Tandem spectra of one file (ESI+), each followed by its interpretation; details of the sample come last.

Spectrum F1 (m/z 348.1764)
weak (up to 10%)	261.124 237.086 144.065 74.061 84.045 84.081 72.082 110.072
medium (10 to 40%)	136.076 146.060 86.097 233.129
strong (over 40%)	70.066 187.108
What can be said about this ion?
Tentative composition C14H26N3O7+. Confidence 0.77. tR 6.8 min.
Peak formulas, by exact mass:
- 70.066: C4H8N+
- 72.082: C4H10N+
- 74.061: C3H8NO+
- 84.045: C4H6NO+
- 84.081: C5H10N+
- 86.097: C5H12N+
- 110.072: C5H8N3+
- 136.076: C8H10NO+
- 144.065: C6H10NO3+
- 146.060: C9H8NO+
- 187.108: C8H15N2O3+ (C6H11NO4 lost)
- 233.129: C13H17N2O2+ (CH9NO5 lost)
- 237.086: C11H13N2O4+ (C3H13NO3 lost)

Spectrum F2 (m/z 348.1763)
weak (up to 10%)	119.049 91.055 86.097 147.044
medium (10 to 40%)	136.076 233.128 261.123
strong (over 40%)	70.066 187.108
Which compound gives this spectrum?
Tentative composition C14H26N3O7+. Confidence 0.77. tR 6.7 min.
Peak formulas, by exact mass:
- 70.066: C4H8N+
- 91.055: C7H7+
- 119.049: C8H7O+
- 136.076: C8H10NO+
- 187.108: C8H15N2O3+ (C6H11NO4 lost)
- 233.128: C13H17N2O2+ (CH9NO5 lost)

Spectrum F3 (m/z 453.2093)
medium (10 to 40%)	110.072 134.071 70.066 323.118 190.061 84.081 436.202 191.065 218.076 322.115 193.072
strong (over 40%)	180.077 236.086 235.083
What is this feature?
Small ions: 134.071 C7H8N3+, 110.072 C5H8N3+, 84.081 C5H10N+. No formula scored well. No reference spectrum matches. tR 6.5 min.

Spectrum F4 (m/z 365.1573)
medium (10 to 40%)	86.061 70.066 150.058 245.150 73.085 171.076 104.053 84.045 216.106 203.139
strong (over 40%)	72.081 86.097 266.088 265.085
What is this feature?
[M+H]+ of C14H25N3O6S; a weak lead is Val-Asp-Met, CSCCC(NC(=O)C(CC(=O)O)NC(=O)C(N)C(C)C)C(=O)O or something close to it. What was isolated is the M+1 isotope of that ion. Confidence 0.51. tR 6.4 min.

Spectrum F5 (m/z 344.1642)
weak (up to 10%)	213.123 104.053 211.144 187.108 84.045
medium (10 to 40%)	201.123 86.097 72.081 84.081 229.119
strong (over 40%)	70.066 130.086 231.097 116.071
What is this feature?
[M+H]+ of C15H25N3O4S; a weak lead is Met-Pro-Pro, CSCCC(N)C(=O)N1CCCC1C(=O)N1CCCC1C(=O)O or something close to it. Class: Polypeptides. Confidence 0.58. tR 6.7 min.
Ranked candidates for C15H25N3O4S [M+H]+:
- Met-Pro-Pro, CSCCC(N)C(=O)N1CCCC1C(=O)N1CCCC1C(=O)O: 58%
- none of these: 42%
Peak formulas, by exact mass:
- 70.066: C4H8N+
- 72.081: C4H10N+
- 84.045: C4H6NO+
- 84.081: C5H10N+
- 86.097: C5H12N+
- 104.053: C4H10NS+
- 116.071: C5H10NO2+
- 130.086: C6H12NO2+
- 187.108: C8H15N2O3+ (C7H11NOS lost)
- 201.123: C9H17N2O3+ (C6H9NOS lost)
- 211.144: C11H19N2O2+ (C4H7NO2S lost)
- 213.123: C10H17N2O3+ (C5H9NOS lost)
- 229.119: C10H17N2O4+ (C5H9NS lost)

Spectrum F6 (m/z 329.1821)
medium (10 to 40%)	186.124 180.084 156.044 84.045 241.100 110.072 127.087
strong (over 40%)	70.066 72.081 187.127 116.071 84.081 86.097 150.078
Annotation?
Tentative composition C14H25N4O5+. This ion alone may not settle the call. Confidence 0.73. tR 6.4 min.
Peak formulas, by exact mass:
- 70.066: C4H8N+
- 72.081: C4H10N+
- 84.045: C4H6NO+
- 84.081: C5H10N+
- 86.097: C5H12N+
- 110.072: C5H8N3+
- 116.071: C5H10NO2+
- 127.087: C6H11N2O+
- 156.044: C10H6NO+ (C4H19N3O4 lost)
- 186.124: C8H16N3O2+ (C6H9NO3 lost)

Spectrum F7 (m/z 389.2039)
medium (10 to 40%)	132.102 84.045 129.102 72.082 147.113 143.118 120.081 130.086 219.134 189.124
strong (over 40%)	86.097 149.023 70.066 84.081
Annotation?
Tentative composition C16H29N4O7+. This ion alone may not settle the call. Confidence 0.66. tR 6.7 min.
Peak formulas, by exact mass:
- 70.066: C4H8N+
- 72.082: C4H10N+
- 84.045: C4H6NO+
- 84.081: C5H10N+
- 86.097: C5H12N+
- 120.081: C8H10N+
- 129.102: C6H13N2O+
- 130.086: C6H12NO2+
- 132.102: C6H14NO2+
- 143.118: C7H15N2O+
- 147.113: C6H15N2O2+
- 149.023: C8H5O3+
- 189.124: C8H17N2O3+
- 219.134: C9H19N2O4+ (C7H10N2O3 lost)

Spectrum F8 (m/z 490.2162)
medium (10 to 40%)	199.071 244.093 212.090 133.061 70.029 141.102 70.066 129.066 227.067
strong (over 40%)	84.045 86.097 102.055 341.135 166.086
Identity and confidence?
Small ions: 141.102 C7H13N2O+, 129.066 C5H9N2O2+, 102.055 C4H8NO2+, 86.097 C5H12N+, 84.045 C4H6NO+. No formula scored well. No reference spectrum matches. tR 6.4 min.

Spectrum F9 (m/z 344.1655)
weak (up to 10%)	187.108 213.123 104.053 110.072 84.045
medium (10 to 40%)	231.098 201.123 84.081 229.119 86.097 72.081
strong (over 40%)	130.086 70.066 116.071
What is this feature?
Small ions: 130.086 C6H12NO2+, 116.071 C5H10NO2+, 86.097 C5H12N+, 84.081 C5H10N+. No formula scored well. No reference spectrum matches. tR 6.8 min.

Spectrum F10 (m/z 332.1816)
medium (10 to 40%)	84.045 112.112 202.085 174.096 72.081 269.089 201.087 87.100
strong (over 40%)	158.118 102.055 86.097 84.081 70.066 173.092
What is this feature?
C14H26N3O6+; most likely C14H25N3O6 as [M+H]+. No structure assigned. Confidence 0.76. tR 6.6 min.
Ranked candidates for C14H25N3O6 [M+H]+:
- Glu-Ala-Leu, CC(C)CC(NC(=O)C(C)NC(=O)C(N)CCC(=O)O)C(=O)O: 7%
- Glu-Ala-Ile, CCC(C)C(NC(=O)C(C)NC(=O)C(N)CCC(=O)O)C(=O)O: 7%
- Ala-Glu-Ile, CCC(C)C(NC(=O)C(CCC(=O)O)NC(=O)C(C)N)C(=O)O: 6%
- none of these: 80%
Peak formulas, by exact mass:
- 70.066: C4H8N+
- 72.081: C4H10N+
- 84.045: C4H6NO+
- 84.081: C5H10N+
- 86.097: C5H12N+
- 102.055: C4H8NO2+
- 112.112: C7H14N+
- 158.118: C8H16NO2+ (C6H10N2O4 lost)
- 173.092: C7H13N2O3+ (C7H13NO3 lost)
- 201.087: C8H13N2O4+ (C6H13NO2 lost)

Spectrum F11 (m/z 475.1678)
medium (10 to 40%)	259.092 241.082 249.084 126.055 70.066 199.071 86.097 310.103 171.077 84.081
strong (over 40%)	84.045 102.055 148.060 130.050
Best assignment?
C18H27N4O11+; most likely C18H26N4O11 as [M+H]+. No structure assigned. Confidence 0.85. tR 6.9 min.
Peak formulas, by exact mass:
- 70.066: C4H8N+
- 84.045: C4H6NO+
- 84.081: C5H10N+
- 86.097: C5H12N+
- 102.055: C4H8NO2+
- 126.055: C6H8NO2+
- 130.050: C5H8NO3+
- 148.060: C5H10NO4+
- 171.077: C7H11N2O3+
- 199.071: C8H11N2O4+
- 241.082: C10H13N2O5+
- 249.084: C7H13N4O6+
- 259.092: C10H15N2O6+
- 310.103: C13H16N3O6+ (C5H11NO5 lost)

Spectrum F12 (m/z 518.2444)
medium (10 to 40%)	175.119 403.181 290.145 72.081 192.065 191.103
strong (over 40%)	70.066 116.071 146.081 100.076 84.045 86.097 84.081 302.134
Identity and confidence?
Small ions: 146.081 C6H12NO3+, 116.071 C5H10NO2+, 100.076 C5H10NO+, 86.097 C5H12N+, 84.081 C5H10N+, 84.045 C4H6NO+. No formula scored well. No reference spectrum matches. tR 6.7 min.

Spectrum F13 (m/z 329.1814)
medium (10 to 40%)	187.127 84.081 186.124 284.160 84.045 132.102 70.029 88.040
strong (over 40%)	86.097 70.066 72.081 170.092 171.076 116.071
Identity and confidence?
Tentative composition C14H25N4O5+. A better scan would help confirm this. Confidence 0.80. tR 6.6 min.
Peak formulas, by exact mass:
- 70.029: C3H4NO+
- 70.066: C4H8N+
- 72.081: C4H10N+
- 84.045: C4H6NO+
- 84.081: C5H10N+
- 86.097: C5H12N+
- 88.040: C3H6NO2+
- 116.071: C5H10NO2+
- 132.102: C6H14NO2+ (C8H11N3O3 lost)
- 170.092: C7H12N3O2+ (C7H13NO3 lost)
- 171.076: C7H11N2O3+ (C7H14N2O2 lost)
- 186.124: C8H16N3O2+ (C6H9NO3 lost)
- 284.160: C13H22N3O4+ (CH3NO lost)

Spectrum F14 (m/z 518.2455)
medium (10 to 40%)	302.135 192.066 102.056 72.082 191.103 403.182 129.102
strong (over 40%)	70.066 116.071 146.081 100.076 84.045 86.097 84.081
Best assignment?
Small ions: 146.081 C6H12NO3+, 129.102 C6H13N2O+, 116.071 C5H10NO2+, 102.056 C4H8NO2+, 100.076 C5H10NO+, 86.097 C5H12N+, 84.081 C5H10N+. No formula scored well. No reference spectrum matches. tR 6.9 min.

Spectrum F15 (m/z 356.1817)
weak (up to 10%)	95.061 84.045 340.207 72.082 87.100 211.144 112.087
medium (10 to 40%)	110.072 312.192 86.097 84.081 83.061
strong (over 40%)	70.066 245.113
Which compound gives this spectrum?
C16H26N3O6+; most likely C16H25N3O6 as [M+H]+. No structure assigned. Confidence 0.85. tR 6.6 min.
Peak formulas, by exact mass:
- 70.066: C4H8N+
- 72.082: C4H10N+
- 83.061: C4H7N2+
- 84.045: C4H6NO+
- 84.081: C5H10N+
- 86.097: C5H12N+
- 95.061: C5H7N2+
- 110.072: C5H8N3+
- 112.087: C5H10N3+
- 211.144: C11H19N2O2+ (C5H7NO4 lost)
- 245.113: C10H17N2O5+ (C6H9NO lost)
- 312.192: C15H26N3O4+ (CO2 lost)

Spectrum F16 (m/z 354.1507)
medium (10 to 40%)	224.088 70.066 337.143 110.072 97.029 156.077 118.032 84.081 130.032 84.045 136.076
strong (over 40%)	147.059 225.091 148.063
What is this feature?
Small ions: 156.077 C6H10N3O2+, 136.076 C8H10NO+, 110.072 C5H8N3+, 97.029 C5H5O2+, 84.081 C5H10N+, 84.045 C4H6NO+. No formula scored well. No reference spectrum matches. tR 6.7 min.

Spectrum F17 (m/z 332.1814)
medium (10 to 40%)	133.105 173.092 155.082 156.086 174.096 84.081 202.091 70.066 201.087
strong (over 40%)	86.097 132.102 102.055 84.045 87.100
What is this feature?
C14H26N3O6+; most likely C14H25N3O6 as [M+H]+. No structure assigned. Confidence 0.80. tR 6.9 min.
Ranked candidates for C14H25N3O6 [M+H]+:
- Glu-Ala-Leu, CC(C)CC(NC(=O)C(C)NC(=O)C(N)CCC(=O)O)C(=O)O: 10%
- Glu-Ala-Ile, CCC(C)C(NC(=O)C(C)NC(=O)C(N)CCC(=O)O)C(=O)O: 6%
- Ala-Glu-Ile, CCC(C)C(NC(=O)C(CCC(=O)O)NC(=O)C(C)N)C(=O)O: 6%
- none of these: 78%
Peak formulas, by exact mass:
- 70.066: C4H8N+
- 84.045: C4H6NO+
- 84.081: C5H10N+
- 86.097: C5H12N+
- 102.055: C4H8NO2+
- 132.102: C6H14NO2+
- 155.082: C7H11N2O2+ (C7H15NO4 lost)
- 173.092: C7H13N2O3+ (C7H13NO3 lost)
- 201.087: C8H13N2O4+ (C6H13NO2 lost)

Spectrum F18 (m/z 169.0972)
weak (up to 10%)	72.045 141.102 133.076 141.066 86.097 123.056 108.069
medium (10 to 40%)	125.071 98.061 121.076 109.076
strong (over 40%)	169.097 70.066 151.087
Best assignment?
Tentatively Cyclo(-Ala-Pro), CC1N=C(O)C2CCCN2C1=O (C8H12N2O2, [M+H]+). Confidence 0.54. tR 6.9 min.
Ranked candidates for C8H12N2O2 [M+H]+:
- Cyclo(-Ala-Pro), CC1N=C(O)C2CCCN2C1=O: 54%
- N-ethenyl-N-[2-[ethenyl(formyl)amino]ethyl]formamide, C=CN(C=O)CCN(C=C)C=O: 3%
- 3-[2-[[(Z)-3-oxoprop-1-enyl]amino]ethylamino]prop-2-enal, O=CC=CNCCNC=CC=O: 3%
- none of these: 40%
Peak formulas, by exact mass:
- 70.066: C4H8N+ (C4H5NO2 lost)
- 72.045: C3H6NO+ (C5H7NO lost)
- 86.097: C5H12N+ (C3HNO2 lost)
- 98.061: C5H8NO+ (C3H5NO lost)
- 109.076: C6H9N2+ (C2H4O2 lost)
- 121.076: C7H9N2+ (CH4O2 lost)
- 123.056: C6H7N2O+ (C2H6O lost)
- 125.071: C6H9N2O+ (C2H4O lost)
- 133.076: C8H9N2+ (2 H2O lost)
- 141.066: C6H9N2O2+ (C2H4 lost)
- 141.102: C7H13N2O+ (CO lost)
- 151.087: C8H11N2O+ (H2O lost)
- 169.097: C8H13N2O2+ precursor

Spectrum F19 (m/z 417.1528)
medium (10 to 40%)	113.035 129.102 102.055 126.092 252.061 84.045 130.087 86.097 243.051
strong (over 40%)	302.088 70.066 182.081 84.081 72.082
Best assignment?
Small ions: 130.087 C6H12NO2+, 129.102 C6H13N2O+, 126.092 C7H12NO+, 113.035 C4H5N2O2+, 102.055 C4H8NO2+, 86.097 C5H12N+, 84.081 C5H10N+, 84.045 C4H6NO+. No formula scored well. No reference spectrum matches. tR 6.5 min.

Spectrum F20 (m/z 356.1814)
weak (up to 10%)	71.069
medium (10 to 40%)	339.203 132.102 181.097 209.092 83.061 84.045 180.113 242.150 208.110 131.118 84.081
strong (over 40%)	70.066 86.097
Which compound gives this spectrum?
Tentative composition C16H26N3O6+. Confidence 0.77. tR 6.6 min.
Peak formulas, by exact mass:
- 70.066: C4H8N+
- 83.061: C4H7N2+
- 84.045: C4H6NO+
- 84.081: C5H10N+
- 86.097: C5H12N+
- 131.118: C6H15N2O+
- 132.102: C6H14NO2+
- 180.113: C9H14N3O+ (C7H12O5 lost)
- 181.097: C9H13N2O2+ (C7H13NO4 lost)
- 208.110: C12H16O3+•
- 209.092: C10H13N2O3+ (C6H13NO3 lost)
- 242.150: C11H20N3O3+ (C5H6O3 lost)

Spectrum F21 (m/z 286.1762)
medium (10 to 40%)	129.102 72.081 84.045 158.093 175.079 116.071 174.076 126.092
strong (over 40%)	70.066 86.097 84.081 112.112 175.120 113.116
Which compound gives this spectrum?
C13H24N3O4+; most likely C13H23N3O4 as [M+H]+. No structure assigned. A better scan would help confirm this. Confidence 0.91. tR 6.8 min.
Peak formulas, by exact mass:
- 70.066: C4H8N+
- 72.081: C4H10N+
- 84.045: C4H6NO+
- 84.081: C5H10N+
- 86.097: C5H12N+
- 112.112: C7H14N+ (C6H10N2O4 lost)
- 116.071: C5H10NO2+ (C8H14N2O2 lost)
- 126.092: C7H12NO+ (C6H12N2O3 lost)
- 129.102: C6H13N2O+ (C7H11NO3 lost)
- 158.093: C6H12N3O2+ (C7H12O2 lost)
- 174.076: C7H12NO4+ (C6H12N2 lost)

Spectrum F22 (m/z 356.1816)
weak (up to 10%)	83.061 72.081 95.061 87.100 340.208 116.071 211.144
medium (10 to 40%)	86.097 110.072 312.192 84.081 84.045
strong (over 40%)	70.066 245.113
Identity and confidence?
C16H26N3O6+; most likely C16H25N3O6 as [M+H]+. No structure assigned. Confidence 0.85. tR 6.5 min.
Peak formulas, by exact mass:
- 70.066: C4H8N+
- 72.081: C4H10N+
- 83.061: C4H7N2+
- 84.045: C4H6NO+
- 84.081: C5H10N+
- 86.097: C5H12N+
- 95.061: C5H7N2+
- 110.072: C5H8N3+
- 116.071: C5H10NO2+
- 211.144: C11H19N2O2+ (C5H7NO4 lost)
- 245.113: C10H17N2O5+ (C6H9NO lost)
- 312.192: C15H26N3O4+ (CO2 lost)

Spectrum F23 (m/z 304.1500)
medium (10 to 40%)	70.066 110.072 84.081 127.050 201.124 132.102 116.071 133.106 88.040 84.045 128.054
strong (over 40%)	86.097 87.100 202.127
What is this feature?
C12H22N3O6+; most likely C12H21N3O6 as [M+H]+. No structure assigned. A better scan would help confirm this. Confidence 0.91. tR 6.8 min.
Peak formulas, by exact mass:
- 70.066: C4H8N+
- 84.045: C4H6NO+
- 84.081: C5H10N+
- 86.097: C5H12N+
- 88.040: C3H6NO2+
- 110.072: C5H8N3+ (C7H14O6 lost)
- 116.071: C5H10NO2+ (C7H12N2O4 lost)
- 127.050: C5H7N2O2+ (C7H15NO4 lost)
- 132.102: C6H14NO2+ (C6H8N2O4 lost)
- 201.124: C9H17N2O3+ (C3H5NO3 lost)

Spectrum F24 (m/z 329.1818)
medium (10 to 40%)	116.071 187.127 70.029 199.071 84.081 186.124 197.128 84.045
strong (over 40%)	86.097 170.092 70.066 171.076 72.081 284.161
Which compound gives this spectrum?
Tentative composition C14H25N4O5+. Confidence 0.81. tR 6.7 min.
Peak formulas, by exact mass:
- 70.029: C3H4NO+
- 70.066: C4H8N+
- 72.081: C4H10N+
- 84.045: C4H6NO+
- 84.081: C5H10N+
- 86.097: C5H12N+
- 116.071: C5H10NO2+
- 170.092: C7H12N3O2+ (C7H13NO3 lost)
- 171.076: C7H11N2O3+ (C7H14N2O2 lost)
- 186.124: C8H16N3O2+ (C6H9NO3 lost)
- 197.128: C10H17N2O2+ (C4H8N2O3 lost)
- 199.071: C8H11N2O4+ (C6H14N2O lost)
- 284.161: C13H22N3O4+ (CH3NO lost)

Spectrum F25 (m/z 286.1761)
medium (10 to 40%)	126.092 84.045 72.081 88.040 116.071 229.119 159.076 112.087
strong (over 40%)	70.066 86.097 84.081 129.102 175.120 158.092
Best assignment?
Tentative composition C13H24N3O4+. Confidence 0.60. tR 6.9 min.
Peak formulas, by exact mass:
- 70.066: C4H8N+
- 72.081: C4H10N+
- 84.045: C4H6NO+
- 84.081: C5H10N+
- 86.097: C5H12N+
- 88.040: C3H6NO2+ (C10H18N2O2 lost)
- 112.087: C5H10N3+ (C8H14O4 lost)
- 116.071: C5H10NO2+ (C8H14N2O2 lost)
- 126.092: C7H12NO+ (C6H12N2O3 lost)
- 129.102: C6H13N2O+ (C7H11NO3 lost)
- 158.092: C6H12N3O2+ (C7H12O2 lost)
- 159.076: C6H11N2O3+ (C7H13NO lost)
- 229.119: C10H17N2O4+ (C3H7N lost)

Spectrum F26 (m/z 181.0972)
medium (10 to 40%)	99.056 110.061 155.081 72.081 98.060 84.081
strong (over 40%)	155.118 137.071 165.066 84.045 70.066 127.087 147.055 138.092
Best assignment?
Tentative composition C9H13N2O2+. Confidence 0.53. tR 6.9 min.
Peak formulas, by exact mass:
- 70.066: C4H8N+ (C5H5NO2 lost)
- 72.081: C4H10N+ (C5H3NO2 lost)
- 84.045: C4H6NO+ (C5H7NO lost)
- 84.081: C5H10N+ (C4H3NO2 lost)
- 98.060: C5H8NO+ (C4H5NO lost)
- 99.056: C4H7N2O+ (C5H6O lost)
- 110.061: C6H8NO+ (C3H5NO lost)
- 127.087: C6H11N2O+ (C3H2O lost)
- 137.071: C7H9N2O+ (C2H4O lost)
- 138.092: C8H12NO+ (HNCO lost)
- 147.055: C8H7N2O+ (CH6O lost)
- 165.066: C8H9N2O2+ (CH4 lost)

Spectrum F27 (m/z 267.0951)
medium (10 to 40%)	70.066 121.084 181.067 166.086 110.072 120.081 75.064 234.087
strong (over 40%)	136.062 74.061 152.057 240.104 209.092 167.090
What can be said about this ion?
Tentative composition C10H16N2NaO5+. This ion alone may not settle the call. Confidence 0.76. tR 6.4 min.
Peak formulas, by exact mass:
- 70.066: C4H8N+ (C6H8NNaO5 lost)
- 74.061: C3H8NO+ (C7H8NNaO4 lost)
- 120.081: C8H10N+ (C2H6NNaO5 lost)
- 166.086: C9H12NO2+ (CH4NNaO3 lost)
- 209.092: C10H13N2O3+ (H3NaO2 lost)

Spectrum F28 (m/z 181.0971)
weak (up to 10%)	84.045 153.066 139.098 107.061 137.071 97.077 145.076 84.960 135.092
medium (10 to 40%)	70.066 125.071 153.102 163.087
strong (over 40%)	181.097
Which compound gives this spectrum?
The ion is C9H13N2O2+. A better scan would help confirm this. Confidence 0.96. tR 6.6 min.
Peak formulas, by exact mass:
- 70.066: C4H8N+ (C5H5NO2 lost)
- 84.045: C4H6NO+ (C5H7NO lost)
- 97.077: C5H9N2+ (C4H4O2 lost)
- 107.061: C6H7N2+ (C3H6O2 lost)
- 125.071: C6H9N2O+ (C3H4O lost)
- 135.092: C8H11N2+ (CH2O2 lost)
- 137.071: C7H9N2O+ (C2H4O lost)
- 145.076: C9H9N2+ (2 H2O lost)
- 153.066: C7H9N2O2+ (C2H4 lost)
- 153.102: C8H13N2O+ (CO lost)
- 163.087: C9H11N2O+ (H2O lost)
- 181.097: C9H13N2O2+ precursor

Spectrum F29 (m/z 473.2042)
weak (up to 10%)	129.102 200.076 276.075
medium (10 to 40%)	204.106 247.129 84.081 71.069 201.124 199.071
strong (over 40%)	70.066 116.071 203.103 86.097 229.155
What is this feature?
Small ions: 129.102 C6H13N2O+, 116.071 C5H10NO2+, 86.097 C5H12N+, 84.081 C5H10N+. No formula scored well. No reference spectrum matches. tR 6.8 min.

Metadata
Source given for the study: Streptomyces
Instrument: Q Exactive
Sample metadata: extract: methanol; genotype: wild type; medium: SY
Title: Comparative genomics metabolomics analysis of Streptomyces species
